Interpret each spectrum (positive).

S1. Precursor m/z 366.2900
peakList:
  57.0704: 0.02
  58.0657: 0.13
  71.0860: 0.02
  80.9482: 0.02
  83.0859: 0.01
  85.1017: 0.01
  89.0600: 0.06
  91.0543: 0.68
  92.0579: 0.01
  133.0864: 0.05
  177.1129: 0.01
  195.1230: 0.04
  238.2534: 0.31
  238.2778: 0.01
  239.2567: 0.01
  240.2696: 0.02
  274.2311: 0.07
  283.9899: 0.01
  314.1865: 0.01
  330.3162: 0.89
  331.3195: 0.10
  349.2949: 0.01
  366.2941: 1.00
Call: Assigned ions: 330.3162 C23H40N+, 238.2534 C16H32N+, 91.0543 C7H7+, 58.0657 C3H8N+. Best ion formula, uncertain: C23H41ClN+. Eluted at 275 s.

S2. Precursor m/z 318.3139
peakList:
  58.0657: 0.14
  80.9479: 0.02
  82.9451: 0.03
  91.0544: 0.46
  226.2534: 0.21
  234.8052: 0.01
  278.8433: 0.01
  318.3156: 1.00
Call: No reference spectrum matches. No formula scored well. Small ions: 91.0544 C7H7+, 58.0657 C3H8N+. Eluted at 276 s.

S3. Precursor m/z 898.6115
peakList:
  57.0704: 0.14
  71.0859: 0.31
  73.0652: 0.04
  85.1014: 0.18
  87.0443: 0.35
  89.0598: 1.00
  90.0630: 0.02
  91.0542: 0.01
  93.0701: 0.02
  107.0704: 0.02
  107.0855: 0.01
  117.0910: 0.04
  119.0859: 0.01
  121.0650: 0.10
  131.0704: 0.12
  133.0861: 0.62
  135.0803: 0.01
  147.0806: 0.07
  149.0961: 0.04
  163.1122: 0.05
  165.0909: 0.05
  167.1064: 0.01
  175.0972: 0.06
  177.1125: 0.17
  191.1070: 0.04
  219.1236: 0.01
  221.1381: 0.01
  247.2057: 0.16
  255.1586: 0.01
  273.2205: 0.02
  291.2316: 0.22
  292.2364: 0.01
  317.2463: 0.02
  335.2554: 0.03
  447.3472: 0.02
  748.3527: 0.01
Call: Fragments: 133.0861 C6H13O3+, 89.0598 C4H9O2+, 87.0443 C4H7O2+, 71.0859 C5H11+. [M+NH4]+ of C45H84O16; a weak lead is CCCCCCCCCc1ccc(OCCOCCOCCOCCOCCOCCOCCOCCOCCOCCOCCOCCOCCOCCOCCO)cc1 or something close to it. Eluted at 280 s.
Ranked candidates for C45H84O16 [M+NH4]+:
- CCCCCCCCCc1ccc(OCCOCCOCCOCCOCCOCCOCCOCCOCCOCCOCCOCCOCCOCCOCCO)cc1, p=0.39
- CCC(C)CCC(CC)c1ccc(OCCOCCOCCOCCOCCOCCOCCOCCOCCOCCOCCOCCOCCOCCOCCO)cc1, p=0.04
- not listed, p=0.57

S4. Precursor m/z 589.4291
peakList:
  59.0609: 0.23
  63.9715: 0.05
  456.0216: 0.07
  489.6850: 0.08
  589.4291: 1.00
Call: Composition C30H62NaO9+; not identified further. Another ion of the same compound would help confirm this. Eluted at 325 s.

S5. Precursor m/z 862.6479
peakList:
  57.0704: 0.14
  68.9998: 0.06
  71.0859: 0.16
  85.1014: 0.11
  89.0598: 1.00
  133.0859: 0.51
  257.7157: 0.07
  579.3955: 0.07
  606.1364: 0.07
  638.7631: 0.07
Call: Main product ions: 133.0859 C6H13O3+, 89.0598 C4H9O2+, 71.0859 C5H11+, 57.0704 C4H9+. [M+NH4]+ of C43H88O15; a weak lead is CCCCCCCCCCCCCCCOCCOCCOCCOCCOCCOCCOCCOCCOCCOCCOCCOCCOCCOCCO or something close to it. Eluted at 332 s.
Ranked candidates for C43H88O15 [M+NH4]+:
- CCCCCCCCCCCCCCCOCCOCCOCCOCCOCCOCCOCCOCCOCCOCCOCCOCCOCCOCCO, p=0.51
- not listed, p=0.49

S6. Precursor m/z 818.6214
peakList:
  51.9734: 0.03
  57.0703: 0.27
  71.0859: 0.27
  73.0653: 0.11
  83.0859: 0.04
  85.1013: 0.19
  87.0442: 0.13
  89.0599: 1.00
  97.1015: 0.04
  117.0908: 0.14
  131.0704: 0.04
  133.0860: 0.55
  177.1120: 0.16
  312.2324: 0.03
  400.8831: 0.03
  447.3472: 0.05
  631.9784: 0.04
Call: Fragment formulas: 133.0860 C6H13O3+, 89.0599 C4H9O2+. [M+NH4]+ of C41H84O14; a weak lead is CCCCCCCCCCCCCCCOCCOCCOCCOCCOCCOCCOCCOCCOCCOCCOCCOCCOCCO or something close to it. Class: Organooxygen compounds. Eluted at 333 s.
Ranked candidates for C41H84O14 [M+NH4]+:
- CCCCCCCCCCCCCCCOCCOCCOCCOCCOCCOCCOCCOCCOCCOCCOCCOCCOCCO, p=0.52
- not listed, p=0.48

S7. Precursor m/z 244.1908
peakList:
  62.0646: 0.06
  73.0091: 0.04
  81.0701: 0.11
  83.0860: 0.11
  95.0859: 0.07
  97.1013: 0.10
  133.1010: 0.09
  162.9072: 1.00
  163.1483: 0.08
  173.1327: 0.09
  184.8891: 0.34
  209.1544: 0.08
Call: Composition C13H26NO3+; not identified further. Another ion of the same compound would help confirm this. Some main peaks are unassigned, so the spectrum may be mixed. Eluted at 335 s.

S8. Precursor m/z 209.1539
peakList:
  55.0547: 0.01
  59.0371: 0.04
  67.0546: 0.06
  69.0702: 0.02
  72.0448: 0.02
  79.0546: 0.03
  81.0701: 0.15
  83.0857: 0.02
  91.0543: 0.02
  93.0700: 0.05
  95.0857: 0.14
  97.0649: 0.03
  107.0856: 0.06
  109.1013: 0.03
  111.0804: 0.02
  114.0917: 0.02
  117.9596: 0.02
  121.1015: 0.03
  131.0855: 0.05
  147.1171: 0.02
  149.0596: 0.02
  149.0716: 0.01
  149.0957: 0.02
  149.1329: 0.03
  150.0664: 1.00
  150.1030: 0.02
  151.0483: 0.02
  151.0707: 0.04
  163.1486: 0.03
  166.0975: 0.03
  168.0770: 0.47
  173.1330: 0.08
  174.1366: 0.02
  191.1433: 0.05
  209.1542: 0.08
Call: Fragment formulas: 191.1433 C13H19O+, 173.1330 C13H17+, 107.0856 C8H11+, 95.0857 C7H11+, 81.0701 C6H9+, 67.0546 C5H7+. Composition C13H21O2+; not identified further. Eluted at 338 s.

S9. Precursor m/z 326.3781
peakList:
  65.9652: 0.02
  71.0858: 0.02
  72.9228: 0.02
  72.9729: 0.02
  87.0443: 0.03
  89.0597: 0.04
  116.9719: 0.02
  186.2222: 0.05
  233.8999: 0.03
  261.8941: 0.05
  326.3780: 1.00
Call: Main product ions: 186.2222 C12H28N+, 71.0858 C5H11+. Best ion formula, uncertain: C22H48N+. Eluted at 362 s.

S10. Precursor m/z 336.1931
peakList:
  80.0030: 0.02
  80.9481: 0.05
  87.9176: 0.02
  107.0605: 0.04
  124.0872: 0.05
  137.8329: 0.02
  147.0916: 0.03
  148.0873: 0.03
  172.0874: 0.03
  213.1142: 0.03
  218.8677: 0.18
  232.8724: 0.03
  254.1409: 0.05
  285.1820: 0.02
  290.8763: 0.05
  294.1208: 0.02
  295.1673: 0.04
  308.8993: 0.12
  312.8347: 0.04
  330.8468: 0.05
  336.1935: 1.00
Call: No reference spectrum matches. No formula scored well. Small ions: 172.0874 C10H10N3+, 124.0872 C6H10N3+, 107.0605 C6H7N2+. Eluted at 496 s.

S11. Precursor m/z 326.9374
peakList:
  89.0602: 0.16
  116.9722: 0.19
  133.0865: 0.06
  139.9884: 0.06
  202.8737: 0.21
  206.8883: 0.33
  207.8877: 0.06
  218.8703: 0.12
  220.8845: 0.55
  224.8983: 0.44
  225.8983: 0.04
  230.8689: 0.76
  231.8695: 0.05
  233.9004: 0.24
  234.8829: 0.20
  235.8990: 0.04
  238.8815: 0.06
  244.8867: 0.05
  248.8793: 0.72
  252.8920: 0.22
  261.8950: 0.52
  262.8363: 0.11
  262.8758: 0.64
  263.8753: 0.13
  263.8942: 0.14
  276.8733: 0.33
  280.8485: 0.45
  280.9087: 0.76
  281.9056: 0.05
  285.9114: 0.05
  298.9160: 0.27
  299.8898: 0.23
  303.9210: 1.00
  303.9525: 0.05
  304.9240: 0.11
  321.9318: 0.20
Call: Reads as inorganic or metal-containing ion. Eluted at 497 s.

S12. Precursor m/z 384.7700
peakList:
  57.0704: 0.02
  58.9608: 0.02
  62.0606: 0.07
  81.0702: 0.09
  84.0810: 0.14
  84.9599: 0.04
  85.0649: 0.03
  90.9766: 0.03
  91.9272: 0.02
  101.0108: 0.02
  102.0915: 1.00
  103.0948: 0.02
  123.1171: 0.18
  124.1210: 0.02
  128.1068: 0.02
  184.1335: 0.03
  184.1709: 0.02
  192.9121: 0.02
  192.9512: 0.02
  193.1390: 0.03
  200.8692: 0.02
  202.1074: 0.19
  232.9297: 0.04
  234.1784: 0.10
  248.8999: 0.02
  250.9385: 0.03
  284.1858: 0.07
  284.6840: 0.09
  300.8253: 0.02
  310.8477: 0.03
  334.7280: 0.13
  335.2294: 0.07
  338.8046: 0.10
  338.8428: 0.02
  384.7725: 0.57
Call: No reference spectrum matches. No formula scored well. Small ions: 123.1171 C9H15+, 102.0915 C5H12NO+, 84.0810 C5H10N+. Eluted at 501 s.

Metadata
Instrument: Q Exactive
Run type: blank
Method: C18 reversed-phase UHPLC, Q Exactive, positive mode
Dataset: EMP 500 Metabolomics
Repository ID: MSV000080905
